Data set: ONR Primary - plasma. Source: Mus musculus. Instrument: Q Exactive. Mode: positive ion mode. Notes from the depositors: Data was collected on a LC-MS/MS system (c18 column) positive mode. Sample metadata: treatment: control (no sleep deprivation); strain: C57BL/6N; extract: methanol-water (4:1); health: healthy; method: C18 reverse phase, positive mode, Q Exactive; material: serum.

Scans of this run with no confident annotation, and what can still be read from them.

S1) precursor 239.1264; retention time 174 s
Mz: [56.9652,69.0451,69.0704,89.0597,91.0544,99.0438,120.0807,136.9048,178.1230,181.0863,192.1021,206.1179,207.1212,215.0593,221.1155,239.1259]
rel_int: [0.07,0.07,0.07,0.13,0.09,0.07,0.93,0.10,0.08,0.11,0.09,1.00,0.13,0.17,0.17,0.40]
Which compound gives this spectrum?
Losses from the precursor: H2O to 221.1155. Small ions: 120.0807 C8H10N+, 91.0544 C7H7+, 89.0597 C4H9O2+, 69.0704 C5H9+, 69.0451 C3H5N2+. Commonly read as 120.0807 (phenylalanine immonium), though other structures fit.

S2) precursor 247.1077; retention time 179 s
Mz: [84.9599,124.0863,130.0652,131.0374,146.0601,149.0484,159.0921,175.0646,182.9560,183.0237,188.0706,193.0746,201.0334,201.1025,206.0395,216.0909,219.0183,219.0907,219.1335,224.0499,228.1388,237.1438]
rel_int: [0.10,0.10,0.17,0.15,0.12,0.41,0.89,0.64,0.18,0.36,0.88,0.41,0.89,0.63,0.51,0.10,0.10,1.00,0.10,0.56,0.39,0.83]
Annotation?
The ion is C13H15N2O3+. A better scan would help confirm this.

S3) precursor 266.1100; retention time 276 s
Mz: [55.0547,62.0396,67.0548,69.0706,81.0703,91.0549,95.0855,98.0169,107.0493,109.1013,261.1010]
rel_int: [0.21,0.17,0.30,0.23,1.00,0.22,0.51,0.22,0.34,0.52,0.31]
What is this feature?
Small ions: 107.0493 C7H7O+, 81.0703 C6H9+, 69.0706 C5H9+, 67.0548 C5H7+, 55.0547 C4H7+.

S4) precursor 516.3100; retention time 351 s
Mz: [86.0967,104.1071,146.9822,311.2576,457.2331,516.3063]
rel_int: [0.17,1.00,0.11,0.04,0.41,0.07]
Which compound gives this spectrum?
Small ions: 104.1071 C5H14NO+, 86.0967 C5H12N+. Commonly read as 104.1071 (choline), 86.0967 (leucine or isoleucine immonium), though other structures fit.

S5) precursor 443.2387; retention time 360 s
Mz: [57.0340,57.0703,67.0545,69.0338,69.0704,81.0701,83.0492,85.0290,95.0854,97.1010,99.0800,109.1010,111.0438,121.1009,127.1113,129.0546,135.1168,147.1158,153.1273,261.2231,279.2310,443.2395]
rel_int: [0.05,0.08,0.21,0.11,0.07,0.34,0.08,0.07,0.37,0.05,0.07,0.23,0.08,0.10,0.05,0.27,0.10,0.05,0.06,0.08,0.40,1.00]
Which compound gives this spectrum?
Small ions: 153.1273 C10H17O+, 135.1168 C10H15+, 129.0546 C6H9O3+, 121.1009 C9H13+, 109.1010 C8H13+, 97.1010 C7H13+, 95.0854 C7H11+, 85.0290 C4H5O2+, 83.0492 C5H7O+, 81.0701 C6H9+, 69.0704 C5H9+, 69.0338 C4H5O+, 67.0545 C5H7+, 57.0703 C4H9+, 57.0340 C3H5O+. Candidate ion formulas, none certain: C19H40O9P+, score 0.15.

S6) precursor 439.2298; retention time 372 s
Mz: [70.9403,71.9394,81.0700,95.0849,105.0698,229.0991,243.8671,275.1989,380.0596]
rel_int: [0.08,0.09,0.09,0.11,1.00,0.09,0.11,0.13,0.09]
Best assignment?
Small ions: 105.0698 C8H9+, 95.0849 C7H11+, 81.0700 C6H9+. Candidate ion formulas, none certain: C21H36NaO8+, score 0.41.

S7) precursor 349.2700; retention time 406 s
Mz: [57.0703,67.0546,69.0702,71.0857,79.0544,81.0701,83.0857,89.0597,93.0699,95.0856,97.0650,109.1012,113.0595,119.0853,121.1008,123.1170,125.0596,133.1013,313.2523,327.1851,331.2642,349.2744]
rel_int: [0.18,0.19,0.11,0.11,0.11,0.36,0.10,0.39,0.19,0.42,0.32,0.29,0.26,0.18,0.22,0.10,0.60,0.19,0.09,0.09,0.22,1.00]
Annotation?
Small ions: 133.1013 C10H13+, 125.0596 C7H9O2+, 123.1170 C9H15+, 121.1008 C9H13+, 119.0853 C9H11+, 113.0595 C6H9O2+, 109.1012 C8H13+, 97.0650 C6H9O+, 95.0856 C7H11+, 93.0699 C7H9+, 89.0597 C4H9O2+, 83.0857 C6H11+, 81.0701 C6H9+, 79.0544 C6H7+, 71.0857 C5H11+, 69.0702 C5H9+, 67.0546 C5H7+, 57.0703 C4H9+. Commonly read as 89.0597 (polyethylene glycol unit), though other structures fit.

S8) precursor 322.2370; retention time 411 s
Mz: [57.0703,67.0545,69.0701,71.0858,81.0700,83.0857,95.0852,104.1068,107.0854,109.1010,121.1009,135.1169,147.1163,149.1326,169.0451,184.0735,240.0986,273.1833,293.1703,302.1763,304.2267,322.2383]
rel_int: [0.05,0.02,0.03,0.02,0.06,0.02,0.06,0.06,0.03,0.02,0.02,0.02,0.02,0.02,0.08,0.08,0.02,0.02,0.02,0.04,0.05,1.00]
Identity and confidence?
Losses from the precursor: H2O to 304.2267. Small ions: 149.1326 C11H17+, 147.1163 C11H15+, 135.1169 C10H15+, 121.1009 C9H13+, 109.1010 C8H13+, 107.0854 C8H11+, 104.1068 C5H14NO+, 95.0852 C7H11+, 83.0857 C6H11+, 81.0700 C6H9+, 71.0858 C5H11+, 69.0701 C5H9+, 67.0545 C5H7+, 57.0703 C4H9+. Commonly read as 104.1068 (choline), though other structures fit.

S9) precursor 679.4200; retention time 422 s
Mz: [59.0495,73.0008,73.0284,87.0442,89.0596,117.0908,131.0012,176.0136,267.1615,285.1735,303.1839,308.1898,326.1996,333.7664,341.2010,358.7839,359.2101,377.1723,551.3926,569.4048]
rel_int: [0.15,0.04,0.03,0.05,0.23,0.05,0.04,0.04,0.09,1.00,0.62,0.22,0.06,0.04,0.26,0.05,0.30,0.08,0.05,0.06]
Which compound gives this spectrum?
Small ions: 89.0596 C4H9O2+, 87.0442 C4H7O2+, 59.0495 C3H7O+. Commonly read as 89.0596 (polyethylene glycol unit), though other structures fit.

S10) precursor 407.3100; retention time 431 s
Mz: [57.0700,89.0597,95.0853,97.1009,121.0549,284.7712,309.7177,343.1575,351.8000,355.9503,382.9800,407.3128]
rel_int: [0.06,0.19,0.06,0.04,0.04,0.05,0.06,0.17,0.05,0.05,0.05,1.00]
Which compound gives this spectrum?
Small ions: 97.1009 C7H13+, 95.0853 C7H11+, 89.0597 C4H9O2+, 57.0700 C4H9+. Commonly read as 89.0597 (polyethylene glycol unit), though other structures fit.

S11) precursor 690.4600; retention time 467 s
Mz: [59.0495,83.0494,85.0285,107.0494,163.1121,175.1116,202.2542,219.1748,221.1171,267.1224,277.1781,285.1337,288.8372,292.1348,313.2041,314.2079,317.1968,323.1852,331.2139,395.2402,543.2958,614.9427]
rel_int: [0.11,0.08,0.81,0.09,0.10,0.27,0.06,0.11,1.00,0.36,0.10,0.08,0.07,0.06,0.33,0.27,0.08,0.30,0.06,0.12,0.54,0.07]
annotation: ["C3H7O+","C5H7O+","C4H5O2+","C7H7O+","C11H15O+","C12H15O+",null,"C15H23O+","C13H17O3+","C14H19O5+",null,"C14H21O6+",null,null,"C20H27NO2+•",null,"C16H29O6+","C18H27O5+",null,null,null,null]
Identity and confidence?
Ion formula probably C39H64NO9+.

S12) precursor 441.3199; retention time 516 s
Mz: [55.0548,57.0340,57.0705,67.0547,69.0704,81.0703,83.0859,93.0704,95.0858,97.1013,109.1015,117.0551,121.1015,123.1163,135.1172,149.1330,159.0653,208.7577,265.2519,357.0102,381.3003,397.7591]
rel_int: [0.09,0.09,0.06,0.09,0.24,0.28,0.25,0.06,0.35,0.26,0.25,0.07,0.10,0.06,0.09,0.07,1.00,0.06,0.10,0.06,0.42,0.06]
annotation: ["C4H7+","C3H5O+","C4H9+","C5H7+","C5H9+","C6H9+","C6H11+","C7H9+","C7H11+","C7H13+","C8H13+","C5H9O3+","C9H13+","C9H15+","C10H15+","C11H17+","C7H11O4+",null,"C18H33O+ (C7H12O5 lost)",null,"C23H41O4+ (C2H4O2 lost)",null]
Which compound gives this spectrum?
Likely formula C25H44O6 ([M+H]+, ion C25H45O6+). Class: Glycerolipids.

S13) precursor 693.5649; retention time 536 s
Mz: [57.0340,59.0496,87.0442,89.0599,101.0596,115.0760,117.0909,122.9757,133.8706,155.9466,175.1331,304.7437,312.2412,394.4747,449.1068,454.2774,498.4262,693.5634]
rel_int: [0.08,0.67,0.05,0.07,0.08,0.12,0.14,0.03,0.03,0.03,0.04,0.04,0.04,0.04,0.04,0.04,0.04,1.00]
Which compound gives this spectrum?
Candidate ion formulas, none certain: C42H77O7+, score 0.76. If right, neutral C42H76O7, [M+H]+. If C42H77O7+: assigned ions: 175.1331 C9H19O3+, 117.0909 C6H13O2+, 115.0760 C6H11O2+, 101.0596 C5H9O2+, 87.0442 C4H7O2+, 59.0496 C3H7O+, 57.0340 C3H5O+.

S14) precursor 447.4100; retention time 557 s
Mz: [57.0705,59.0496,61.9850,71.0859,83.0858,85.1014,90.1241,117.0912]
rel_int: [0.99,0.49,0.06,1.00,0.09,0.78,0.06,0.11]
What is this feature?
Small ions: 117.0912 C6H13O2+, 85.1014 C6H13+, 83.0858 C6H11+, 71.0859 C5H11+, 59.0496 C3H7O+, 57.0705 C4H9+.

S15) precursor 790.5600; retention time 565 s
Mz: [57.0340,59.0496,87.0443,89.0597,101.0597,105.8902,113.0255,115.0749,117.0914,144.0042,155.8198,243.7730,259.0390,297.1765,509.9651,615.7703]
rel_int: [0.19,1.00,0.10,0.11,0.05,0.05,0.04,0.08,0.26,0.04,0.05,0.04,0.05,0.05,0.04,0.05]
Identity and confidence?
Small ions: 117.0914 C6H13O2+, 101.0597 C5H9O2+, 89.0597 C4H9O2+, 87.0443 C4H7O2+, 59.0496 C3H7O+, 57.0340 C3H5O+.

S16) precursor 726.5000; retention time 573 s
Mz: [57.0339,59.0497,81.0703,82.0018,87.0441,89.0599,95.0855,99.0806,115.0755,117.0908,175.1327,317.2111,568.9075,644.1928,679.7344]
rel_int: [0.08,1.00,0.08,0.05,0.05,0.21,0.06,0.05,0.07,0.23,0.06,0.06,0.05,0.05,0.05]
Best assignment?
Candidate ion formulas, none certain: C36H72NO13+, score 0.54. If right, neutral C36H68O13, [M+NH4]+. If C36H72NO13+: main product ions: 317.2111 C20H29O3+, 175.1327 C9H19O3+, 117.0908 C6H13O2+, 115.0755 C6H11O2+, 99.0806 C6H11O+, 95.0855 C7H11+, 89.0599 C4H9O2+, 87.0441 C4H7O2+, 81.0703 C6H9+, 59.0497 C3H7O+, 57.0339 C3H5O+.

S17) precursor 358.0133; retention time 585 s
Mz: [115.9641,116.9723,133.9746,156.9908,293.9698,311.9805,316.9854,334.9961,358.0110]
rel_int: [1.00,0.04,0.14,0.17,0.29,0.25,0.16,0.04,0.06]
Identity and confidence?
Reads as inorganic or metal-containing ion.

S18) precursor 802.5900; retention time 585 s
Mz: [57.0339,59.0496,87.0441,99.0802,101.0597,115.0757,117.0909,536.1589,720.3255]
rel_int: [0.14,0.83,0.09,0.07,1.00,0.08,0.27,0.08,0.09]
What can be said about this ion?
Small ions: 117.0909 C6H13O2+, 115.0757 C6H11O2+, 101.0597 C5H9O2+, 87.0441 C4H7O2+, 59.0496 C3H7O+, 57.0339 C3H5O+.

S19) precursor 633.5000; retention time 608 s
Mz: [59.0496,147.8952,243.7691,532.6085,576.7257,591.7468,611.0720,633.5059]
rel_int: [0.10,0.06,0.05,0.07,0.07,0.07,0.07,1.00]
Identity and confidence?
Reads as inorganic or metal-containing ion.
